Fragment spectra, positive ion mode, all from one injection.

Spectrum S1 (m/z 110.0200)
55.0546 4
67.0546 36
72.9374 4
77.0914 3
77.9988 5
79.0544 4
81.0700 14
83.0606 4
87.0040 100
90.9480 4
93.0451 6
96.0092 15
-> Reads as magnesium adduct ion (MgC2H4N3O+). This scan alone may not settle the call. Observed at 3.3 min.

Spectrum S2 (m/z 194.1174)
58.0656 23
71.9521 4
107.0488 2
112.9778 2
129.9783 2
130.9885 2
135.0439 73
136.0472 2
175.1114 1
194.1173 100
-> [M]+ of C11H16NO2; best candidate, uncertain: (4-carboxyphenyl)methyl-trimethylazanium, C[N+](C)(C)Cc1ccc(C(=O)O)cc1. Observed at 3.3 min.
Chance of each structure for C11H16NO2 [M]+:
(4-carboxyphenyl)methyl-trimethylazanium, C[N+](C)(C)Cc1ccc(C(=O)O)cc1 (0.58)
(3-carboxyphenyl)methyl-trimethylazanium, C[N+](C)(C)Cc1cccc(C(=O)O)c1 (0.06)
none of these (0.36)
Annotated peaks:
58.0656 C3H8N+
135.0439 C8H7O2+ (C3H9N lost)
194.1173 precursor

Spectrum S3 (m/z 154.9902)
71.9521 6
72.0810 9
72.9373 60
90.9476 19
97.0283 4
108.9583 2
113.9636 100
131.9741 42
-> Likely inorganic or metal-containing ion. Observed at 3.3 min.

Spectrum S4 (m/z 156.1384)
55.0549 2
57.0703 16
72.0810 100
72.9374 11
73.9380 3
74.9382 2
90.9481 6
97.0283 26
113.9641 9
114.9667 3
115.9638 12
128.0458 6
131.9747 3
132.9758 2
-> C9H18NO+; most likely C9H17NO as [M+H]+. No structure assigned. Observed at 3.3 min.
Annotated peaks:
57.0703 C4H9+ (C5H9NO lost)
72.0810 C4H10N+ (C5H8O lost)

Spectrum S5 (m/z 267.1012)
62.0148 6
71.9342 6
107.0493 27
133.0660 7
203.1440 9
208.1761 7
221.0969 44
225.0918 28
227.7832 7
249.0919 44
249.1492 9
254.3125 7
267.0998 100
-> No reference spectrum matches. Tentative formulas, best first: C17H15O3+ (score 0.97, explains 58%). Assuming C17H15O3+: main product ions: 249.0919 C17H13O2+, 225.0918 C15H13O2+, 221.0969 C16H13O+, 107.0493 C7H7O+. Precursor loses H2O to 249.0919, C2H2O to 225.0918, CH2O2 to 221.0969. Observed at 3.4 min.

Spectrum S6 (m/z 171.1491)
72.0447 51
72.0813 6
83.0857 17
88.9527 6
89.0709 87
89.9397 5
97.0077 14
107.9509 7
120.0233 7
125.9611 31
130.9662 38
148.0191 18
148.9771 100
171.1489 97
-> Best ion formula, uncertain: C9H19N2O+. Observed at 3.5 min.

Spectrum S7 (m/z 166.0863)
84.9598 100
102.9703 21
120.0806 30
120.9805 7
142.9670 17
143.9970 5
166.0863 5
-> Ion formula C9H12NO2+; adduct and structure open. Some main peaks are unassigned, so the spectrum may be mixed. Observed at 3.5 min.

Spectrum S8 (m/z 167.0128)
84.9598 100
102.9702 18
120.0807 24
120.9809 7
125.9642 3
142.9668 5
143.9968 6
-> Reads as calcium adduct ion (CaC5H7N2O2+). Observed at 3.5 min.

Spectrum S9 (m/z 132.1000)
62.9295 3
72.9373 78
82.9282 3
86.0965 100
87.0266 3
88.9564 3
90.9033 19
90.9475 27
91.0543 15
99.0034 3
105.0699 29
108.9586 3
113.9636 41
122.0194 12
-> C6H14NO2+; most likely C6H13NO2 as [M+H]+. No structure assigned. Some main peaks are unassigned, so the spectrum may be mixed. Observed at 3.6 min.

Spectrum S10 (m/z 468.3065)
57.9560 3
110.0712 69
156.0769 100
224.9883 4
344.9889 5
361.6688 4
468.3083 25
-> C24H42N3O6+; most likely C24H41N3O6 as [M+H]+. No structure assigned. Likely class: Carboxylic acids and derivatives. Observed at 3.6 min.
Annotated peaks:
110.0712 C5H8N3+
156.0769 C6H10N3O2+
468.3083 precursor

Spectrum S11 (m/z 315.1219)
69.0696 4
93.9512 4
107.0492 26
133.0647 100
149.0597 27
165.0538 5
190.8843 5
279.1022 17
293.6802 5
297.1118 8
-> Tentatively 6-Hydroxyenterolactone, O=C1OCC(Cc2cccc(O)c2)C1Cc1cc(O)ccc1O or a related isomer (C18H18O5, [M+H]+). Likely class: Furanoid lignans. Observed at 3.6 min.
Chance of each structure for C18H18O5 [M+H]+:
5-Hydroxyenterolactone, O=C1OCC(Cc2cccc(O)c2)C1Cc1cc(O)cc(O)c1 (0.26)
4'-Hydroxyenterolactone, O=C1OCC(Cc2ccc(O)c(O)c2)C1Cc1cccc(O)c1 (0.10)
4-Hydroxyenterolactone, O=C1OCC(Cc2cccc(O)c2)C1Cc1ccc(O)c(O)c1 (0.08)
6'-Hydroxyenterolactone, O=C1OCC(Cc2cc(O)ccc2O)C1Cc1cccc(O)c1 (0.04)
6-Hydroxyenterolactone, O=C1OCC(Cc2cccc(O)c2)C1Cc1cc(O)ccc1O (0.04)
none of these (0.48)
Annotated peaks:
107.0492 C7H7O+
133.0647 C9H9O+
149.0597 C9H9O2+
165.0538 C9H9O3+
279.1022 C18H15O3+ (2 H2O lost)
297.1118 C18H17O4+ (H2O lost)

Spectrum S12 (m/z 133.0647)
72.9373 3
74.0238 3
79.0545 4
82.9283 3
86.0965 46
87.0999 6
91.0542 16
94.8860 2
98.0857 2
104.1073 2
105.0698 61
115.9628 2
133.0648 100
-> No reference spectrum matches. No confident formula. Precursor loses CO to 105.0698, C2H2O to 91.0542. Fragments with one fitting formula: 105.0698 C8H9+, 91.0542 C7H7+, 86.0965 C5H12N+, 79.0545 C6H7+. Observed at 3.6 min.

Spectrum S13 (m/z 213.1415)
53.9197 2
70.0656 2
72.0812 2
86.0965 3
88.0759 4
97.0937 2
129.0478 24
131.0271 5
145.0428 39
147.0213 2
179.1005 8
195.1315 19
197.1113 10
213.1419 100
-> Likely inorganic or metal-containing ion. This scan alone may not settle the call. Observed at 3.6 min.

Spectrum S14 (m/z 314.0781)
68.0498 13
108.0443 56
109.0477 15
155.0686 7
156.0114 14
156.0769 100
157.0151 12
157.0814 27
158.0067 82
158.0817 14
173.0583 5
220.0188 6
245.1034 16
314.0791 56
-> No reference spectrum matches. No confident formula. Fragments with one fitting formula: 158.0817 C7H12NO3+, 156.0769 C6H10N3O2+, 108.0443 C6H6NO+, 68.0498 C4H6N+. Observed at 3.7 min.

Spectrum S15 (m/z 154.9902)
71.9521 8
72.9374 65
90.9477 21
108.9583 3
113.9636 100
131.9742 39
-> Likely inorganic or metal-containing ion. Observed at 3.7 min.

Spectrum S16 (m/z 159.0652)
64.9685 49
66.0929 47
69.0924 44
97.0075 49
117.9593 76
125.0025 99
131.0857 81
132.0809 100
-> Best ion formula, uncertain: C7H11O4+. This scan alone may not settle the call. Observed at 3.7 min.

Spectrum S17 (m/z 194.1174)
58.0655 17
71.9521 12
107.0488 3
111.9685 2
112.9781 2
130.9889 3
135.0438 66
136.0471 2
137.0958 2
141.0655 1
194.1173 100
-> C11H16NO2+; most likely C11H16NO2 as [M]+. No structure assigned. Observed at 3.9 min.
Chance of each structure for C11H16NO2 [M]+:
(4-carboxyphenyl)methyl-trimethylazanium, C[N+](C)(C)Cc1ccc(C(=O)O)cc1 (0.48)
(3-carboxyphenyl)methyl-trimethylazanium, C[N+](C)(C)Cc1cccc(C(=O)O)c1 (0.03)
none of these (0.49)
Annotated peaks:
58.0655 C3H8N+
107.0488 C7H7O+ (C4H9NO lost)
135.0438 C8H7O2+ (C3H9N lost)
194.1173 precursor

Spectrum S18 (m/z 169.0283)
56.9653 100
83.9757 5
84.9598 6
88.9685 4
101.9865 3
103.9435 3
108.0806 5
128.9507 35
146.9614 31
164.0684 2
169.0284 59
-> Likely inorganic or metal-containing ion. Observed at 3.9 min.

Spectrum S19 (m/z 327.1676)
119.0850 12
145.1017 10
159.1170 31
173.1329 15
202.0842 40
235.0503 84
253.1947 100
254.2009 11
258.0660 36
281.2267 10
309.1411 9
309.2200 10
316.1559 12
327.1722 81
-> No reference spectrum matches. No confident formula. Fragments with one fitting formula: 173.1329 C13H17+, 159.1170 C12H15+, 145.1017 C11H13+, 119.0850 C9H11+. Observed at 4.0 min.

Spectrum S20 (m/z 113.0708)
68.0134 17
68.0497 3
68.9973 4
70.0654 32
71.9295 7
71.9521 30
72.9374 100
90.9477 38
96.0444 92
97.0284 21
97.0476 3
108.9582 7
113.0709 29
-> C5H9N2O+; most likely C5H8N2O as [M+H]+. No structure assigned. Some main peaks are unassigned, so the spectrum may be mixed. Observed at 4.0 min.

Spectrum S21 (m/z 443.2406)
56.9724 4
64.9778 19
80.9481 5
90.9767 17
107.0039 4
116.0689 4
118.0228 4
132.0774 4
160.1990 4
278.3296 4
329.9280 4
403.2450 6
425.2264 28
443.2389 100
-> Best ion formula, uncertain: C24H36NaO6+. This scan alone may not settle the call. Observed at 4.0 min.

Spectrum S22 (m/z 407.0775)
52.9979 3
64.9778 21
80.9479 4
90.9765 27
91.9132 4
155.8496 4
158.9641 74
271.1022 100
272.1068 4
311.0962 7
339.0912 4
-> Likely inorganic or metal-containing ion. Observed at 4.0 min.

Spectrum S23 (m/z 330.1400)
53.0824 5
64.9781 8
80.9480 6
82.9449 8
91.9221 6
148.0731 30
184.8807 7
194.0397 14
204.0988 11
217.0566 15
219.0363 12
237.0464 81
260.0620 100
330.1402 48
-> C12H20N5O6+; most likely C6H8N2O3 as [2M+NH4]+. No structure assigned. Likely class: Diazines. This ion alone may not settle the call. Observed at 4.1 min.
Annotated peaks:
204.0988 C7H14N3O4+
217.0566 C6H9N4O5+
219.0363 C5H7N4O6+
260.0620 C7H10N5O6+ (C5H10 lost)
330.1402 precursor

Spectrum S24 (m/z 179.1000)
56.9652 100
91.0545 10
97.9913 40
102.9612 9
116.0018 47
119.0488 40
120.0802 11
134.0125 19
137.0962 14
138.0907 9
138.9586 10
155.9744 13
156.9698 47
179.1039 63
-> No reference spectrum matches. No confident formula. Observed at 4.1 min.

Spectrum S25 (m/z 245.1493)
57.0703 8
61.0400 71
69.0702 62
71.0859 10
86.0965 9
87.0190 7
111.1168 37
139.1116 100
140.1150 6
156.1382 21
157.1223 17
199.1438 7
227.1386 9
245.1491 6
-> [M+H]+ of C11H20N2O4; best candidate, uncertain: 2-(carbamoylcarbamoyl)-2-ethyl-3-methylhexanoic acid, CCCC(C)C(CC)(C(=O)O)C(=O)NC(N)=O. Likely class: Carboxylic acids and derivatives. Observed at 4.2 min.
Chance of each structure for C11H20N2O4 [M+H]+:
2-(carbamoylcarbamoyl)-2-ethyl-3-methylhexanoic acid, CCCC(C)C(CC)(C(=O)O)C(=O)NC(N)=O (0.67)
none of these (0.33)
Annotated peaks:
57.0703 C4H9+
69.0702 C5H9+
71.0859 C5H11+
86.0965 C5H12N+
87.0190 C2H3N2O2+
111.1168 C8H15+
139.1116 C9H15O+
156.1382 C9H18NO+ (C2H3NO3 lost)
157.1223 C9H17O2+ (C2H4N2O2 lost)
199.1438 C10H19N2O2+ (CH2O2 lost)
227.1386 C11H19N2O3+ (H2O lost)
245.1491 precursor

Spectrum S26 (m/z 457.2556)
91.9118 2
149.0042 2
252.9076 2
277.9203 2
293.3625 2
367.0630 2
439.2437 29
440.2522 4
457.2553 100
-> Best ion formula, uncertain: C25H38NaO6+. Observed at 4.2 min.
Annotated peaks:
439.2437 C25H36NaO5+ (H2O lost)
440.2522 C25H37NaO5+•
457.2553 precursor

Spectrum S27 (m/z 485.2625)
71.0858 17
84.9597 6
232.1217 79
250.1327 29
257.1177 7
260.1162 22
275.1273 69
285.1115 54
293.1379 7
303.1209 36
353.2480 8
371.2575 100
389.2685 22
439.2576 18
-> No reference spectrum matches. No confident formula. Precursor loses CH2O2 to 439.2576. Fragments with one fitting formula: 71.0858 C5H11+. Observed at 4.2 min.

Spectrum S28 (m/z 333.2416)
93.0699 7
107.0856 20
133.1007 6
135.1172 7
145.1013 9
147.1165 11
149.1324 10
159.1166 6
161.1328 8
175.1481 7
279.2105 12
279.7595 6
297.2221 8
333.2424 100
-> C21H33O3+; most likely C21H32O3 as [M+H]+. No structure assigned. Observed at 4.3 min.
Chance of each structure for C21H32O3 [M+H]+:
oxymetholone, CC12CC(=CO)C(=O)CC1CCC1C2CCC2(C)C1CCC2(C)O (0.12)
Alfaxalone, CC(=O)C1CCC2C3CCC4CC(O)CCC4(C)C3C(=O)CC12C (0.04)
CC(=O)C1=CCC2C3CCC4CC(O)C(O)CC4(C)C3CCC12C (0.03)
CC12CCC3C(CCC4CC(O)CCC43C)C1CC=C2C(=O)CO (in silico) (0.03)
none of these (0.78)
Annotated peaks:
93.0699 C7H9+
107.0856 C8H11+
133.1007 C10H13+
135.1172 C10H15+
145.1013 C11H13+
147.1165 C11H15+
149.1324 C11H17+
159.1166 C12H15+
161.1328 C12H17+
175.1481 C13H19+
279.2105 C21H27+ (3 H2O lost)
297.2221 C21H29O+ (2 H2O lost)
333.2424 precursor

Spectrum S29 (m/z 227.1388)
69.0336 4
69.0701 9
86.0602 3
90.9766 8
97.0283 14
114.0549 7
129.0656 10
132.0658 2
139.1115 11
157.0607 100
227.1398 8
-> [M+H]+ of C11H18N2O3, probably pentobarbital, CCCC(C)C1(CC)C(=O)NC(=O)NC1=O. Likely class: Diazines. Observed at 4.3 min.
Chance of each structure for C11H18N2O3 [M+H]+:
pentobarbital, CCCC(C)C1(CC)C(=O)NC(=O)NC1=O (0.82)
5-ethyl-5-pentan-3-yl-1,3-diazinane-2,4,6-trione, CCC(CC)C1(CC)C(=O)NC(=O)NC1=O (0.04)
Amobarbital, CCC1(CCC(C)C)C(=O)N=C(O)NC1=O (0.03)
none of these (0.11)
Annotated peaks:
69.0336 C4H5O+
69.0701 C5H9+
97.0283 C5H5O2+
114.0549 C5H8NO2+
129.0656 C5H9N2O2+ (C6H10O lost)
139.1115 C9H15O+ (C2H4N2O2 lost)
157.0607 C6H9N2O3+ (C5H10 lost)
227.1398 precursor

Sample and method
Sample origin: Rattus
Acquired on: Q Exactive
Preparation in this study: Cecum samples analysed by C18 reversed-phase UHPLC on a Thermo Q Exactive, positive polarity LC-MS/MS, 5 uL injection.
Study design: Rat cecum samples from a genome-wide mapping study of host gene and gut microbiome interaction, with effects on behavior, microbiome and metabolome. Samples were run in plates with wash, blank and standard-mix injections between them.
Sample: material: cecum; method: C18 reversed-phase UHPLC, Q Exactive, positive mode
Study: SEED - Rat Cecum
Keywords: SEED, CMI, rat, cecum
Repository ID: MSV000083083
